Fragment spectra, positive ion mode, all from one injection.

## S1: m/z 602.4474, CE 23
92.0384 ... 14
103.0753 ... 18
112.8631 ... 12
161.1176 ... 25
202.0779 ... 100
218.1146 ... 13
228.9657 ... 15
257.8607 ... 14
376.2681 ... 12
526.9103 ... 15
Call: Unassigned. RT 124 s.

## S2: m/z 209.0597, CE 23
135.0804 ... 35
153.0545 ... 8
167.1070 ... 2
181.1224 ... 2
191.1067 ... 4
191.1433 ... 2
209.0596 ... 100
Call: Not annotated. The spectrum may be mixed. RT 124 s.

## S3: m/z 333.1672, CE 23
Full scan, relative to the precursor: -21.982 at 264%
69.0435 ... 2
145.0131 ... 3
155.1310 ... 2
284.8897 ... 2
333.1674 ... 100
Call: Best ion formula, uncertain: C17H26NaO5+. RT 126 s.

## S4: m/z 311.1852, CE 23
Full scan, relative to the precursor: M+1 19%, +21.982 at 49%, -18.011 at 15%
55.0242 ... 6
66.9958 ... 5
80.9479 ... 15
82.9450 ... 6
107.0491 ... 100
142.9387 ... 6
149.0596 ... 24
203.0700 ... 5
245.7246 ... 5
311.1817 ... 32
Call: Best ion formula, uncertain: C17H27O5+. Another ion of the same compound would help confirm this. RT 127 s.
Peaks:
  311.1817 precursor
  149.0596 C9H9O2+
  107.0491 C7H7O+

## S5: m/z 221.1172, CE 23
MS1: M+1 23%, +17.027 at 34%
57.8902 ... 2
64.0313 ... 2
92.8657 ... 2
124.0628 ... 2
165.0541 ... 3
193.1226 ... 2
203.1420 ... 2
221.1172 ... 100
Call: Best ion formula, uncertain: C13H17O3+. RT 127 s.

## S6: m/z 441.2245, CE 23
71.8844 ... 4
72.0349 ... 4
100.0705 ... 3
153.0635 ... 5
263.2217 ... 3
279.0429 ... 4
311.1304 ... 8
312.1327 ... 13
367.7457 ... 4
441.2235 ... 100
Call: Best ion formula, uncertain: C24H34NaO6+. The spectrum may be mixed. RT 129 s.

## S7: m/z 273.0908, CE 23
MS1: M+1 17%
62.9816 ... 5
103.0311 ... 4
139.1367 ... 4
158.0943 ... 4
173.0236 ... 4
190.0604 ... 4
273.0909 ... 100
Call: Best ion formula, uncertain: C19H13O2+. This scan alone may not settle the call. RT 130 s.

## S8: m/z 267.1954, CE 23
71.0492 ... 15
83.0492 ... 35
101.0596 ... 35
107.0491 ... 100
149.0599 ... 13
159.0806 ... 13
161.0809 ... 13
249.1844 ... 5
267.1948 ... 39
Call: Best ion formula, uncertain: C16H27O3+. The spectrum may be mixed. RT 130 s.
Peaks:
  267.1948 precursor
  249.1844 C16H25O2+ (H2O lost)
  107.0491 C7H7O+
  101.0596 C5H9O2+
  83.0492 C5H7O+
  71.0492 C4H7O+

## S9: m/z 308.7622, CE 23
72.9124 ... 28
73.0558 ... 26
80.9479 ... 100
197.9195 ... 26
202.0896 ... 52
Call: Likely inorganic or metal-containing ion. The spectrum may be mixed. RT 132 s.

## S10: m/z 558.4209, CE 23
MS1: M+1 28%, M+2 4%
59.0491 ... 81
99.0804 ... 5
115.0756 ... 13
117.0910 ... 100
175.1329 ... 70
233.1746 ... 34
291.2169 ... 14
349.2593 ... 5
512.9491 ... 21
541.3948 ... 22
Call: [M+NH4]+ of C27H56O10, probably PPG (9), CC(O)COC(C)COC(C)COC(C)COC(C)COC(C)COC(C)COC(C)COC(C)CO. RT 132 s.
Structure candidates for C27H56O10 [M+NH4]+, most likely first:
  PPG (9), CC(O)COC(C)COC(C)COC(C)COC(C)COC(C)COC(C)COC(C)COC(C)CO, p=0.87
  something else, p=0.13
Peaks:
  541.3948 C27H57O10+ (NH3 lost)
  291.2169 C15H31O5+
  233.1746 C12H25O4+
  175.1329 C9H19O3+
  117.0910 C6H13O2+
  115.0756 C6H11O2+
  99.0804 C6H11O+
  59.0491 C3H7O+

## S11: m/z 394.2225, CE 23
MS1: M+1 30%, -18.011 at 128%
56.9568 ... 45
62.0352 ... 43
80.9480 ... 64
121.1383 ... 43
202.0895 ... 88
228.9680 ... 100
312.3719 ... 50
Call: Best ion formula, uncertain: C21H32NO6+. Another ion of the same compound would help confirm this. Much of the strong signal is not assigned to this ion. RT 135 s.

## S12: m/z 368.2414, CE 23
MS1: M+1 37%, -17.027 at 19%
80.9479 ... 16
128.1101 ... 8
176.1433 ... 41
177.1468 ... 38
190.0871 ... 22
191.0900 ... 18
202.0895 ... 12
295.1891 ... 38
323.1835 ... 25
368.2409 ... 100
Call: Ion formula C23H31N2O2+; adduct and structure open. What was isolated is the M+1 isotope of that ion. RT 136 s.

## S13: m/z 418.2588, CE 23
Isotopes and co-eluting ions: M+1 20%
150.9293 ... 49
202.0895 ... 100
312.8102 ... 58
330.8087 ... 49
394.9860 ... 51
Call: Best ion formula, uncertain: C24H36NO5+. Much of the strong signal is not assigned to this ion. RT 136 s.

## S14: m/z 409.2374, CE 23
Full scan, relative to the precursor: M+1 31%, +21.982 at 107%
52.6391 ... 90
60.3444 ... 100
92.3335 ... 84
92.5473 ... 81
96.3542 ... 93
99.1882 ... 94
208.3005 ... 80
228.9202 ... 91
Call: Best ion formula, uncertain: C26H33O4+. This scan alone may not settle the call. Much of the strong signal is not assigned to this ion. RT 137 s.

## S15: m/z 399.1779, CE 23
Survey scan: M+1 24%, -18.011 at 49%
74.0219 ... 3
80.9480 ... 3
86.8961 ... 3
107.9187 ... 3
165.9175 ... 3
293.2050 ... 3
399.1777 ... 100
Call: Best ion formula, uncertain: C21H28NaO6+. This scan alone may not settle the call. RT 137 s.

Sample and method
Source: Homo sapiens
MS platform: Thermo Orbitrap Exploris 240
Study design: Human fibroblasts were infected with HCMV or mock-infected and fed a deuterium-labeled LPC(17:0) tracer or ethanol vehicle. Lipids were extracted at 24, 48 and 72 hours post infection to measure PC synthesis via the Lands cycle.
Material: cultured fibroblast cells
Treatment: mock infection
Strain: HFF-hTERT fibroblasts
Time: 24 hours post infection
Sample: infection status: Uninfected
Study: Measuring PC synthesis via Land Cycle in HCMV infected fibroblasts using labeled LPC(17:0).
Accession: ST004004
